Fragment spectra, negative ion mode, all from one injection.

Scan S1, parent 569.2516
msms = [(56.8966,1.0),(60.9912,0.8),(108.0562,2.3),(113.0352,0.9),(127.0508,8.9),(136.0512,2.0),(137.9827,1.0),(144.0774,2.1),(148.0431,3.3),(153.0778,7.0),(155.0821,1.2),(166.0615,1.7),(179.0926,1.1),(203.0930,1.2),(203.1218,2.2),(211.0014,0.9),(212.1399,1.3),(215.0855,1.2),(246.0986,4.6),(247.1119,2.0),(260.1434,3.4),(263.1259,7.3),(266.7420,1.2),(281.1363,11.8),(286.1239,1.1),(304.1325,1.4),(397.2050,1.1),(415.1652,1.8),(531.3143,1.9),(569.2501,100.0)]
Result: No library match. Formula: undetermined. It comes off at 4.9 min. Energy setting: 35.

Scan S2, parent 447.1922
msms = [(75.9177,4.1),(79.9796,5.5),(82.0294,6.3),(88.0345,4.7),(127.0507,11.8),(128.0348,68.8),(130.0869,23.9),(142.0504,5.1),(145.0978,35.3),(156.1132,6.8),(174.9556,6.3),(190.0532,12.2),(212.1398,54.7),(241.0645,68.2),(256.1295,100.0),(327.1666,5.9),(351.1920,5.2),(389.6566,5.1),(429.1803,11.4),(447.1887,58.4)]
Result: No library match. Candidate ion formulas, none certain: C18H31N4O7S- (score 0.48, explains 88%). It comes off at 4.8 min. Energy setting: 35.

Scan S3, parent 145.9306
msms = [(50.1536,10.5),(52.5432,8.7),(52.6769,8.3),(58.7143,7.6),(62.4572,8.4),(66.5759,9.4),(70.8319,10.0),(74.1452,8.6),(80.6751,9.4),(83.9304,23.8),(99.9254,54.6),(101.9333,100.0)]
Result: Reads as inorganic or metal-containing ion. Confidence 0.80. It comes off at 4.9 min. Energy setting: 35.

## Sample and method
Organism or sample type: Homo sapiens
Mass spectrometer: Thermo Fusion Tribrid Orbitrap
Treatment: none (non-IBD control)
Material: colon biopsy
Clinical group: non-IBD control
Sample metadata: chromatography: Reversed phase; ACQUITY UPLC CSH C18 (100 x 1 mm, 1.7 um); sample source: Biopsy; factor: Control
Dataset: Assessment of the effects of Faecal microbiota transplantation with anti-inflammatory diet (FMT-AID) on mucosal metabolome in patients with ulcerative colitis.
